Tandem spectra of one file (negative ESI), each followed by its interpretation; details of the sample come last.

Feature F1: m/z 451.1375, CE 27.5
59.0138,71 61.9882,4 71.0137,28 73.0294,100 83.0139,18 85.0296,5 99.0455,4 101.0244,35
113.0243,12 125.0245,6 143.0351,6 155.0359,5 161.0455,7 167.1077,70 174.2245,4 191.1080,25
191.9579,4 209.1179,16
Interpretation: Low-mass fragments fit 161.0455 C6H9O5-, 143.0351 C6H7O4-, 125.0245 C6H5O3-, 113.0243 C5H5O3-, 101.0244 C4H5O3-, 83.0139 C4H3O2-, 73.0294 C3H5O2-, 71.0137 C3H3O2-, 59.0138 C2H3O2-. No confident formula. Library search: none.

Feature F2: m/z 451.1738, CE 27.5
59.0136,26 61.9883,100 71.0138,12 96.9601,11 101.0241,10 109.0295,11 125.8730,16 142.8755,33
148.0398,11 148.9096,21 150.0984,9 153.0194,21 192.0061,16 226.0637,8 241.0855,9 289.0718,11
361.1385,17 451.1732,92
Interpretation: Low-mass fragments fit 109.0295 C6H5O2-, 101.0241 C4H5O3-, 71.0138 C3H3O2-, 59.0136 C2H3O2-. No confident formula. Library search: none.

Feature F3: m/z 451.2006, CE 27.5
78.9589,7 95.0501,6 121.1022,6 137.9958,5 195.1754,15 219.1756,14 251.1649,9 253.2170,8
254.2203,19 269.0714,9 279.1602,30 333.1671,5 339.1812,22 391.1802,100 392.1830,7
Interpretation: Losses from the precursor: C2H4O2 to 391.1802. Low-mass fragments fit 121.1022 C9H13-, 95.0501 C6H7O-. Tentative formulas, best first: C20H37O7P2- (83% of fragment height). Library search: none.

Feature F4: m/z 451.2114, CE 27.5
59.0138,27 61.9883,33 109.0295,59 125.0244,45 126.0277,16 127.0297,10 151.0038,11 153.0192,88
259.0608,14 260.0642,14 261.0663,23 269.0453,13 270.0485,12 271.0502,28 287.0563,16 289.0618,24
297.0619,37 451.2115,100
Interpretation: Low-mass fragments fit 125.0244 C6H5O3-, 109.0295 C6H5O2-, 59.0138 C2H3O2-. Tentative formulas, best first: C19H35N2O8S- (70% of fragment height). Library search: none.

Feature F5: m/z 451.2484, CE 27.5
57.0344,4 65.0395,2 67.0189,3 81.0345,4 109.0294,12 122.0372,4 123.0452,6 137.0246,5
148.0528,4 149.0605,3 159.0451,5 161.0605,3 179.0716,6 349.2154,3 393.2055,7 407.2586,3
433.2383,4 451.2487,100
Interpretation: Best ion formula, uncertain: C28H35O5-.
Peak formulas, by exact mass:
57.0344 = C3H5O-
65.0395 = C5H5-
67.0189 = C4H3O-
81.0345 = C5H5O-
109.0294 = C6H5O2-
122.0372 = C7H6O2-•
123.0452 = C7H7O2-
137.0246 = C7H5O3-
148.0528 = C9H8O2-•
149.0605 = C9H9O2-
159.0451 = C10H7O2-
161.0605 = C10H9O2-
179.0716 = C10H11O3-
407.2586 = C27H35O3- (CO2 lost)
433.2383 = C28H33O4- (H2O lost)
451.2487 = precursor

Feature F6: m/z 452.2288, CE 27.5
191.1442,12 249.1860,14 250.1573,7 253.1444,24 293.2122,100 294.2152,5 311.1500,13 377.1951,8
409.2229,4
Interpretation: Best ion formula, uncertain: C23H34NO8-.
Peak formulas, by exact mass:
191.1442 = C13H19O-
249.1860 = C16H25O2-
253.1444 = C14H21O4- (C9H13NO4 lost)
293.2122 = C18H29O3- (C5H5NO5 lost)
311.1500 = C16H23O6- (C7H11NO2 lost)
409.2229 = C22H33O7- (HNCO lost)

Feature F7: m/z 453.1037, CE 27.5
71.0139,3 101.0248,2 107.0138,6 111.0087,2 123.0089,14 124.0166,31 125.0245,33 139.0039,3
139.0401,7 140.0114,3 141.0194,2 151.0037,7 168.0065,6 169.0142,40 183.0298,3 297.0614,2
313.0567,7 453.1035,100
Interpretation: [M-H]- of C20H22O12; a weak lead is COc1cc(O)cc(OC2OC(COC(=O)c3cc(O)c(O)c(O)c3)C(O)C(O)C2O)c1 or something close to it. Class: Organooxygen compounds.
Peak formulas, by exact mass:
71.0139 = C3H3O2-
101.0248 = C4H5O3-
111.0087 = C5H3O3-
124.0166 = C6H4O3-•
125.0245 = C6H5O3-
139.0401 = C7H7O3-
141.0194 = C6H5O4-
168.0065 = C7H4O5-•
169.0142 = C7H5O5-
183.0298 = C8H7O5-
297.0614 = C13H13O8- (C7H8O4 lost)
313.0567 = C13H13O9- (C7H8O3 lost)
453.1035 = precursor

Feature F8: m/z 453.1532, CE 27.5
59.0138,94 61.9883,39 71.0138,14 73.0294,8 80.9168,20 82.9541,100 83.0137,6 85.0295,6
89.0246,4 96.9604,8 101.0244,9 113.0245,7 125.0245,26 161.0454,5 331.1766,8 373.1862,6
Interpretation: Low-mass fragments fit 161.0454 C6H9O5-, 125.0245 C6H5O3-, 113.0245 C5H5O3-, 101.0244 C4H5O3-, 85.0295 C4H5O2-, 83.0137 C4H3O2-, 73.0294 C3H5O2-, 71.0138 C3H3O2-, 59.0138 C2H3O2-. No confident formula. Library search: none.

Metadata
Species named by the depositors: Ardisia japonica
Instrument: Q Exactive
Title: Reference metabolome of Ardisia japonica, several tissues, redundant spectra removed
